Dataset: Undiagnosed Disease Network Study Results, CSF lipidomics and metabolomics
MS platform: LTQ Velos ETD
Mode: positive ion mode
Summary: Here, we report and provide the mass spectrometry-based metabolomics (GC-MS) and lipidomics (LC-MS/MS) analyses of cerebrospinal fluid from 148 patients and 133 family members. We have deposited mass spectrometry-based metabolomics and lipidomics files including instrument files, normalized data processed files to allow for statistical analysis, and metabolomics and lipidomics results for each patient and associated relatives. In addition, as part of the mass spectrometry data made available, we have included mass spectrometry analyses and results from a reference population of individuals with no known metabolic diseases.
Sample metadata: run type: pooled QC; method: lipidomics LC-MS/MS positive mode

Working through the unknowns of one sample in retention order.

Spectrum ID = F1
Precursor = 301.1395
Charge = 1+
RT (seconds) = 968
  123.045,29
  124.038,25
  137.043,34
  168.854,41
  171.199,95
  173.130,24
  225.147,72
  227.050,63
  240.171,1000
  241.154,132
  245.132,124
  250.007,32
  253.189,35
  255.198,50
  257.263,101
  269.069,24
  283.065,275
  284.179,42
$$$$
Best ion formula, uncertain: C16H22NaO4+. This scan alone may not settle the call.

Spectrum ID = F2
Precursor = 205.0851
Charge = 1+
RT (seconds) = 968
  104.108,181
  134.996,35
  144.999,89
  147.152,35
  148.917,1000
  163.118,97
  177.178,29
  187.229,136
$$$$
Best ion formula, uncertain: C12H13O3+. Much of the strong signal is not assigned to this ion.

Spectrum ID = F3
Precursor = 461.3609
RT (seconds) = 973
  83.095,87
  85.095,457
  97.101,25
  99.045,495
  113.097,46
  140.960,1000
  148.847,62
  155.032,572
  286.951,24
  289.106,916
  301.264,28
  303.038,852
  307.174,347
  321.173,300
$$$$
Composition C29H49O4+; not identified further. This scan alone may not settle the call. Much of the strong signal is not assigned to this ion.

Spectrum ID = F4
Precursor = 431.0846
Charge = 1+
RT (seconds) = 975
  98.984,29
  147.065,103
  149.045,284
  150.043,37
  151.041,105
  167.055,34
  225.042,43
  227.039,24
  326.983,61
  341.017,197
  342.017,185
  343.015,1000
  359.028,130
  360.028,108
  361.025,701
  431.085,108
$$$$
Likely metal adduct ion.

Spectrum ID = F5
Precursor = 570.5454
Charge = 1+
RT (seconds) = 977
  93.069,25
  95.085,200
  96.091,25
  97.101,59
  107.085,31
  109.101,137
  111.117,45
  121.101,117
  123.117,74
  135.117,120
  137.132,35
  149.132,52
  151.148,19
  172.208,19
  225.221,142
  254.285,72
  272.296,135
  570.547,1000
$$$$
Fragments with one fitting formula: 151.148 C11H19+, 149.132 C11H17+, 137.132 C10H17+, 135.117 C10H15+, 123.117 C9H15+, 121.101 C9H13+, 111.117 C8H15+, 109.101 C8H13+, 107.085 C8H11+, 97.101 C7H13+, 95.085 C7H11+, 93.069 C7H9+. Ranked ion formulas (unconfirmed): C35H72NO4+ (score 0.33, explains 81%).

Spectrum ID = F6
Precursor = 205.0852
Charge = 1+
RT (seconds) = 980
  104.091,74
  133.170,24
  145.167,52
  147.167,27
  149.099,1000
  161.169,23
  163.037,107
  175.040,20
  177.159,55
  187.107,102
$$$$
Best ion formula, uncertain: C12H13O3+. This scan alone may not settle the call. Much of the strong signal is not assigned to this ion.

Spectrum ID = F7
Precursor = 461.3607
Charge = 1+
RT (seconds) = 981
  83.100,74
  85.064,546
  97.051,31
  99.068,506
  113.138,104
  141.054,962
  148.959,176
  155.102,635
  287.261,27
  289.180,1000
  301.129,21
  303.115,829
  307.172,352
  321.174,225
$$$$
Best ion formula, uncertain: C29H49O4+. Much of the strong signal is not assigned to this ion.

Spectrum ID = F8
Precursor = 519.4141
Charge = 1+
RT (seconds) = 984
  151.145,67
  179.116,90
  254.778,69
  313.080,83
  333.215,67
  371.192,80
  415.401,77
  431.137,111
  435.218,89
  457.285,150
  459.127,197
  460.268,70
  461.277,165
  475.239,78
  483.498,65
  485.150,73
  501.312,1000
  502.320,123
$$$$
Best ion formula, uncertain: C31H55N2O4+. This scan alone may not settle the call. Much of the strong signal is not assigned to this ion.

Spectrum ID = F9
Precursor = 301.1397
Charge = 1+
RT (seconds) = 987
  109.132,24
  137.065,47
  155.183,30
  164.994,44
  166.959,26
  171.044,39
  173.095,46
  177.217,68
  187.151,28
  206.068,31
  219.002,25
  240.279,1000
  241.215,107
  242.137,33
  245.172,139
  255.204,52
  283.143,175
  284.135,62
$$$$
Composition C16H22NaO4+; not identified further. Another ion of the same compound would help confirm this.

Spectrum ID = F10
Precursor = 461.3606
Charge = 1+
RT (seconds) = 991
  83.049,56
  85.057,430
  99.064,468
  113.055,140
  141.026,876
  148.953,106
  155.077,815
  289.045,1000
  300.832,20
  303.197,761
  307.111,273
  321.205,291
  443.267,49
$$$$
Best ion formula, uncertain: C29H49O4+. This scan alone may not settle the call. Much of the strong signal is not assigned to this ion.

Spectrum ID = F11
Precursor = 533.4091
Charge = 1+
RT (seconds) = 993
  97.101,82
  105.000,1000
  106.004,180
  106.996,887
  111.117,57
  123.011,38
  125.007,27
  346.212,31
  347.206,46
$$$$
Fragments with one fitting formula: 111.117 C8H15+, 97.101 C7H13+.

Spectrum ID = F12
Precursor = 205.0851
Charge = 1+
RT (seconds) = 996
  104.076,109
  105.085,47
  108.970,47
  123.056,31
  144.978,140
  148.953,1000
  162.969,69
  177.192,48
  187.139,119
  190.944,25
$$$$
Best ion formula, uncertain: C12H13O3+. Much of the strong signal is not assigned to this ion.

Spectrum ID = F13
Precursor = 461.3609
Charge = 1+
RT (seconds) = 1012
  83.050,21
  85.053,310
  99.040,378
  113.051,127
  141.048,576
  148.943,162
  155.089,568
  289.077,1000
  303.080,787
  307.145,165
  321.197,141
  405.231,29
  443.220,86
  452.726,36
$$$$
Best ion formula, uncertain: C29H49O4+. This scan alone may not settle the call. Much of the strong signal is not assigned to this ion.

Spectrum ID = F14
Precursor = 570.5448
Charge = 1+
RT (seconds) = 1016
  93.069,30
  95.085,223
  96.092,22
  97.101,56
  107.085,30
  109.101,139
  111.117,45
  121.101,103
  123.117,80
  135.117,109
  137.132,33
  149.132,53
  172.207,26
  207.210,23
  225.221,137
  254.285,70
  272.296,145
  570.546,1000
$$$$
Fragments with one fitting formula: 149.132 C11H17+, 137.132 C10H17+, 135.117 C10H15+, 123.117 C9H15+, 121.101 C9H13+, 111.117 C8H15+, 109.101 C8H13+, 107.085 C8H11+, 97.101 C7H13+, 95.085 C7H11+, 93.069 C7H9+.

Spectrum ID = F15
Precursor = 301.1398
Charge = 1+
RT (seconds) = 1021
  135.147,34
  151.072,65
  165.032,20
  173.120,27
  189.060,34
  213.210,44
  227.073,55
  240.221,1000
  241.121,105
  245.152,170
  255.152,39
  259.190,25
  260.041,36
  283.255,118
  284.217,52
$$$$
Best ion formula, uncertain: C16H22NaO4+.

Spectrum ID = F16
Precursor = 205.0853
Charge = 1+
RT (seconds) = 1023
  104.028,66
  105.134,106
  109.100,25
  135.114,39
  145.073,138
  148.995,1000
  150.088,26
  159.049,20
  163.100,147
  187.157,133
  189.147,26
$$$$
Best ion formula, uncertain: C12H13O3+. This scan alone may not settle the call. Much of the strong signal is not assigned to this ion.

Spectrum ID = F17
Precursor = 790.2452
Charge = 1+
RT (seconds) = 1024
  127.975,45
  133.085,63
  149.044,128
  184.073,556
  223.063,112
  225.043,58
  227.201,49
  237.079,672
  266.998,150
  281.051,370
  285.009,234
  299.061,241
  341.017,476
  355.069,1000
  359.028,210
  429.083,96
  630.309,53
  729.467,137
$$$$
Fragments with one fitting formula: 149.044 C5H9O5+, 133.085 C6H13O3+.

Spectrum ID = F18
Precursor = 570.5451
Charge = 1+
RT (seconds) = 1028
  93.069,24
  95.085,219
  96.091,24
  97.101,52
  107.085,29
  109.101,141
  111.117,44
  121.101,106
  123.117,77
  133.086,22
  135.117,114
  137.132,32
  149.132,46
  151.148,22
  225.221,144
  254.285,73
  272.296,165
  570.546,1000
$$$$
Fragments with one fitting formula: 151.148 C11H19+, 149.132 C11H17+, 137.132 C10H17+, 135.117 C10H15+, 133.086 C6H13O3+, 123.117 C9H15+, 121.101 C9H13+, 111.117 C8H15+, 109.101 C8H13+, 107.085 C8H11+, 97.101 C7H13+, 95.085 C7H11+, 93.069 C7H9+.

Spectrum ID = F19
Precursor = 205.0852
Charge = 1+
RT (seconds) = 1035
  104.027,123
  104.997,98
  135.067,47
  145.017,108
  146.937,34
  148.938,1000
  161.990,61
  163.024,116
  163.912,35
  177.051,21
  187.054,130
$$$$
Best ion formula, uncertain: C12H13O3+. This scan alone may not settle the call. Much of the strong signal is not assigned to this ion.

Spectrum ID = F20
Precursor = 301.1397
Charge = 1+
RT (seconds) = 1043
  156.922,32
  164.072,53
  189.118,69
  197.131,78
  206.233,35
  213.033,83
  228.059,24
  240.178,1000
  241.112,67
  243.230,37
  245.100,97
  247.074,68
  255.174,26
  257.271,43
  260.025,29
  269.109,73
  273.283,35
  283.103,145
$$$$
Best ion formula, uncertain: C16H22NaO4+. Another ion of the same compound would help confirm this.

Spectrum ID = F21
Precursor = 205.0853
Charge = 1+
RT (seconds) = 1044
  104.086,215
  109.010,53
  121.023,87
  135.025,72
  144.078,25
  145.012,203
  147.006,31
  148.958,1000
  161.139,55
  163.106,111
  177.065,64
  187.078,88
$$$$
Best ion formula, uncertain: C12H13O3+. This scan alone may not settle the call. Much of the strong signal is not assigned to this ion.

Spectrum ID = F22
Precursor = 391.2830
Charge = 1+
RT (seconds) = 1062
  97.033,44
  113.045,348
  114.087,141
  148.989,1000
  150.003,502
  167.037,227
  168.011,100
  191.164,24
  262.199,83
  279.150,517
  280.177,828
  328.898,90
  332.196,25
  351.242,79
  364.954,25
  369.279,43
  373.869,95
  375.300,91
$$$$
Best ion formula, uncertain: C24H39O4+. Much of the strong signal is not assigned to this ion.

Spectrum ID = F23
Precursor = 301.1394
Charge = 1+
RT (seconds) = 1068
  81.063,41
  98.941,39
  125.014,46
  158.967,79
  171.085,52
  181.960,52
  185.156,39
  188.947,80
  197.028,43
  207.149,43
  215.270,39
  240.147,1000 <C15H21NaO+•>
  240.901,160
  245.103,117
  254.988,134
  274.942,42
  283.128,172
  284.162,50
$$$$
Best ion formula, uncertain: C16H22NaO4+. This scan alone may not settle the call.

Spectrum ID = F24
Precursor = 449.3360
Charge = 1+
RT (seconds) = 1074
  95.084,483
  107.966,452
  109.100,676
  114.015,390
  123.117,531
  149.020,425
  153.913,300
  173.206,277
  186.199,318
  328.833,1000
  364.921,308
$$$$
Best ion formula, uncertain: C26H45N2O4+.

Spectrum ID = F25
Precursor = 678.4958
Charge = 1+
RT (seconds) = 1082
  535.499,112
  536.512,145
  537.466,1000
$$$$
Tentatively the lipid PE 31:1 (C36H70NO8P, [M+H]+). The selected precursor is its M+2 isotope peak.
